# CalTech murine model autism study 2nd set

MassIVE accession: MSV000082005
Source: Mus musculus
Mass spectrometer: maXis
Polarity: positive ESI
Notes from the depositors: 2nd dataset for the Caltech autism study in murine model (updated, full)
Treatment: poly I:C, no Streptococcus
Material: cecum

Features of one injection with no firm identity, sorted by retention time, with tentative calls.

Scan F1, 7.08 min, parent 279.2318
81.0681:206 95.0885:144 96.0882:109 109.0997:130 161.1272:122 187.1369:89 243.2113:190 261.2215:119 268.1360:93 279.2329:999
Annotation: Ion formula C18H31O2+; adduct and structure open.

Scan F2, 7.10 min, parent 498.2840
88.0402:196[C3H6NO2+] 106.0490:148[C3H8NO3+] 155.0099:115[C3H8O5P+] 184.0732:298[C5H15NO4P+] 313.2736:999[C19H37O3+] 314.2771:171 393.2409:232[C19H38O6P+] 480.2714:227[C22H43NO8P+ (H2O lost)] 496.3376:152 498.2826:392[C22H45NO9P+ (precursor)]
Annotation: Probably LPS 16:0, C22H44NO9P, as [M+H]+. Estimated probability 0.89.

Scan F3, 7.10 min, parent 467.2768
95.0847:74[C7H11+] 98.9839:217[H4O4P+] 140.0672:44 155.0101:999[C3H8O5P+] 173.0222:266 229.0465:333[C6H14O7P+] 247.0578:164[C6H16O8P+] 295.2600:47 465.3220:45 467.2771:550[C22H44O8P+ (precursor)]
Annotation: C22H44O8P+; most likely C22H43O8P as [M+H]+. No structure assigned. Class: Glycerophospholipids. Estimated probability 0.89.

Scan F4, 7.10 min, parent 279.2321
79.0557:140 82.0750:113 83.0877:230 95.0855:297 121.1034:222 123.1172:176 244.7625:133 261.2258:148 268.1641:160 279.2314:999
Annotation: Ion formula C18H31O2+; adduct and structure open.

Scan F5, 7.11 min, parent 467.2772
95.0858:37 98.9845:233[H4O4P+] 109.1020:37 155.0105:999[C3H8O5P+] 173.0210:285[C3H10O6P+] 221.2244:43 229.0475:546[C6H14O7P+] 247.0559:213 465.3127:42 467.2755:522[C22H44O8P+ (precursor)]
Annotation: Tentatively the lipid LPG O-16:2 (C22H43O8P, [M+H]+). Estimated probability 0.64.

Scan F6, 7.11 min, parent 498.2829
106.0504:87[C3H8NO3+] 155.0096:129[C3H8O5P+] 184.0730:331[C5H15NO4P+] 313.2743:999[C19H37O3+] 314.2773:143 393.2396:147[C19H38O6P+] 480.2722:146[C22H43NO8P+ (H2O lost)] 495.3398:129 496.3424:178 498.2816:280[C22H45NO9P+ (precursor)]
Annotation: Probably LPS 16:0, C22H44NO9P, as [M+H]+. Estimated probability 0.89.

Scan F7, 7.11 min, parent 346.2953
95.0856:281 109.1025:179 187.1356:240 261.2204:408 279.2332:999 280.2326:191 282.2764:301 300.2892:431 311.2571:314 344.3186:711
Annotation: Ion formula C19H40NO4+; adduct and structure open.

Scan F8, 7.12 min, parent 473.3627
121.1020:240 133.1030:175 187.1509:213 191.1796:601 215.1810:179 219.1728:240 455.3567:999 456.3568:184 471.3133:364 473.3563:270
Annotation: Ion formula C30H49O4+; adduct and structure open.

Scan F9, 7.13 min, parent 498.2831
106.0500:238[C3H8NO3+] 155.0098:124[C3H8O5P+] 184.0736:254[C5H15NO4P+] 313.2741:999[C19H37O3+] 314.2753:262 457.3293:178 480.2733:149[C22H43NO8P+ (H2O lost)] 495.3406:237 496.3358:256 498.2833:405[C22H45NO9P+ (precursor)]
Annotation: Probably LPS 16:0, C22H44NO9P, as [M+H]+. Estimated probability 0.86.

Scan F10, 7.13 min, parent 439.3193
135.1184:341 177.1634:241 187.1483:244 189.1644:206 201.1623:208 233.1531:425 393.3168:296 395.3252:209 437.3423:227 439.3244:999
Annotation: No formula scored well. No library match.

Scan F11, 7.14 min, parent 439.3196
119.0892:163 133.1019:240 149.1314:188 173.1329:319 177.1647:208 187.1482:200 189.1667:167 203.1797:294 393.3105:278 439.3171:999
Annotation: Fragments with one fitting formula: 173.1329 C13H17+, 133.1019 C10H13+. No formula scored well. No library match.

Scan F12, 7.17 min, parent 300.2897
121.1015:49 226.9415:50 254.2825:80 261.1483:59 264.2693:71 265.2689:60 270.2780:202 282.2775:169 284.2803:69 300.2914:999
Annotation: Ion formula C18H38NO2+; adduct and structure open.

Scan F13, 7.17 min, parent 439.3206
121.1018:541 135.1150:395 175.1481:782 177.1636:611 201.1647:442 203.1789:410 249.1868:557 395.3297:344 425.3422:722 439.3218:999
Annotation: Ion formula C29H43O3+; adduct and structure open.

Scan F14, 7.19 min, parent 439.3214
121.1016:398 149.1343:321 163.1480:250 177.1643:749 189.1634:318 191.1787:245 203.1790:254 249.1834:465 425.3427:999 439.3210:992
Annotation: Ion formula C29H43O3+; adduct and structure open. This scan alone may not settle the call.

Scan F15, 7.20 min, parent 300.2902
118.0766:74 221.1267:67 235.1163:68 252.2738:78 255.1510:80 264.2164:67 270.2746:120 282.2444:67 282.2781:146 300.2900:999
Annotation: Ion formula C18H38NO2+; adduct and structure open.

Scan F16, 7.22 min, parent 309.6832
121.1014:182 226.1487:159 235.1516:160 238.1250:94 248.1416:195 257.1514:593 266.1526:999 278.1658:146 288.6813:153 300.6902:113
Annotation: No formula scored well. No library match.

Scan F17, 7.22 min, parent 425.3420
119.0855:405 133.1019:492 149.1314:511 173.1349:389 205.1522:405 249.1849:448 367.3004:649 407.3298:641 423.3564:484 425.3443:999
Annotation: Fragments with one fitting formula: 119.0855 C9H11+. No formula scored well. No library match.

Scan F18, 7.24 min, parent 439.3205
119.0860:168[C9H11+] 121.1009:196[C9H13+] 147.1164:224[C11H15+] 149.1333:380[C11H17+] 177.1650:494 189.1631:320[C14H21+] 203.1799:324[C15H23+] 421.3075:256 425.3431:196 439.3212:999[C29H43O3+ (precursor)]
Annotation: Ion formula C29H43O3+; adduct and structure open. Estimated probability 1.00.

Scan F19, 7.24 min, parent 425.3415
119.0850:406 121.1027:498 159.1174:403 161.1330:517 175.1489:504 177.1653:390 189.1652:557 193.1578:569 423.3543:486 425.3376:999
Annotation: Fragments with one fitting formula: 161.1330 C12H17+, 159.1174 C12H15+, 119.0850 C9H11+. No formula scored well. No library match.

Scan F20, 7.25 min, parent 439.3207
121.1014:225[C9H13+] 163.1498:144 175.1472:149[C13H19+] 177.1631:448[C13H21+] 203.1781:326 421.3088:227[C29H41O2+ (H2O lost)] 423.3630:252 425.3432:180 437.3412:214 439.3205:999[C29H43O3+ (precursor)]
Annotation: Ion formula C29H43O3+; adduct and structure open. This scan alone may not settle the call. Estimated probability 0.94.

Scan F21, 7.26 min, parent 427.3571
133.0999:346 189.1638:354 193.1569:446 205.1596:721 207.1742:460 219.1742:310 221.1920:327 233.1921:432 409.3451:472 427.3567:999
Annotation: C29H47O2+; most likely C29H46O2 as [M+H]+. No structure assigned.

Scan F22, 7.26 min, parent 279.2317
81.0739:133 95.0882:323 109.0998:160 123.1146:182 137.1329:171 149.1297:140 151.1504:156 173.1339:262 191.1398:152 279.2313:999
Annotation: Ion formula C18H31O2+; adduct and structure open. Some main peaks are unassigned, so the spectrum may be mixed.

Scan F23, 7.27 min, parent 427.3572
175.1477:226[C13H19+] 189.1638:260[C14H21+] 193.1578:424[C13H21O+] 201.1638:217[C15H21+] 205.1584:693[C14H21O+] 207.1748:268[C14H23O+] 219.1749:349[C15H23O+] 221.1884:244 409.3470:499[C29H45O+ (H2O lost)] 427.3578:999[C29H47O2+ (precursor)]
Annotation: C29H47O2+; most likely C29H46O2 as [M+H]+. No structure assigned. Class: Prenol lipids. Estimated probability 0.84.

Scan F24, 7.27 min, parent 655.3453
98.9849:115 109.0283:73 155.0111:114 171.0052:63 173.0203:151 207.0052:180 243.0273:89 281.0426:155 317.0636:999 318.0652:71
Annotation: Fragments with one fitting formula: 109.0283 C6H5O2+. No formula scored well. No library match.

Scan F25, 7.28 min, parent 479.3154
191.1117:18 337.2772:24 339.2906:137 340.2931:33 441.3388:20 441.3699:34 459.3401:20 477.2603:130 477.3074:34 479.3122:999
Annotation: No formula scored well. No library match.

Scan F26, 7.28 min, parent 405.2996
145.0995:149 227.1783:145 309.2574:884[C23H33+ (C2H8O4 lost)] 310.2589:280 337.2519:218[C24H33O+ (CH8O3 lost)] 355.2634:867[C24H35O2+ (CH6O2 lost)] 369.2784:152[C25H37O2+ (2 H2O lost)] 373.2738:927[C24H37O3+ (CH4O lost)] 374.2793:186 405.3012:999[C25H41O4+ (precursor)]
Annotation: [M+H]+ of C25H40O4; a weak lead is methyl (3alpha)-3-hydroxy-12-oxocholan-24-oate, COC(=O)CCC(C)C1CCC2C3CCC4CC(O)CCC4(C)C3CC(=O)C12C or something close to it. This scan alone may not settle the call. Estimated probability 0.54.
Possible structures for C25H40O4 [M+H]+ (probability): methyl (3alpha)-3-hydroxy-12-oxocholan-24-oate, COC(=O)CCC(C)C1CCC2C3CCC4CC(O)CCC4(C)C3CC(=O)C12C (0.15); COC(=O)CCC(C)C1CCC2C3CCC4CCCCC4(C)C3C(O)C(=O)C12C (0.12); COC(=O)CCC(C)C1CCC2C3C(=O)CC4CC(O)CCC4(C)C3CCC12C (0.04); none of these (0.69)

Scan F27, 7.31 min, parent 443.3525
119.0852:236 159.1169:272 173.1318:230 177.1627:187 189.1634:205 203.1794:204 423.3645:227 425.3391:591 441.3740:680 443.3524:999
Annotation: Ion formula C29H47O3+; adduct and structure open.

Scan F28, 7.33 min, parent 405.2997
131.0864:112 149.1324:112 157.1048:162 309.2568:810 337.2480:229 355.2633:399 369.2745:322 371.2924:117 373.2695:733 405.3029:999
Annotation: Fragments with one fitting formula: 149.1324 C11H17+. No formula scored well. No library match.

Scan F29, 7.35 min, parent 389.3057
95.0850:87[C7H11+] 133.1029:91 135.1182:92 147.1196:124 161.1318:102[C12H17+] 163.1498:85 339.2716:172 371.2947:999[C25H39O2+ (H2O lost)] 372.2990:203 389.3049:172[C25H41O3+ (precursor)]
Annotation: Ion formula C25H41O3+; adduct and structure open. This scan alone may not settle the call. Estimated probability 0.96.
Possible structures for C25H40O3 [M+H]+ (probability): COC(=O)CCC(C)C1CCC2C3CCC4CC(O)CCC4(C)C3=CCC12C (0.07); COC(=O)CCC(C)C1CCC2C3CC=C4CC(O)CCC4(C)C3CCC12C (0.06); COC1CCC2(C)C(=CCC3C2CCC2(C)C(C(C)CCC(=O)O)CCC32)C1 (0.03); none of these (0.84)

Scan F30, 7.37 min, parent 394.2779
81.0708:370[C6H9+] 95.0865:341[C7H11+] 109.1004:290[C8H13+] 121.1010:433[C9H13+] 122.0264:999[C3H8NO2S+] 135.1149:360 137.1324:490[C10H17+] 149.1347:394 177.1642:302[C13H21+] 394.2762:343[C23H40NO2S+ (precursor)]
Annotation: C23H40NO2S+; most likely C23H39NO2S as [M+H]+. No structure assigned. Class: Prenol lipids. This scan alone may not settle the call. Estimated probability 0.88.
Possible structures for C23H39NO2S [M+H]+ (probability): S-geranylgeranyl-cysteine, CC(C)=CCCC(C)=CCCC(C)=CCCC(C)=CCSCC(N)C(=O)O (0.46); CC(C)=CCCC(C)=CCC(C=C(C)CCC=C(C)C)SCC(N)C(=O)O (0.05); CC(C)=CCCC(C)=CCCC(C)=CCCC(C)=CCNC(CS)C(=O)O (0.04); none of these (0.45)
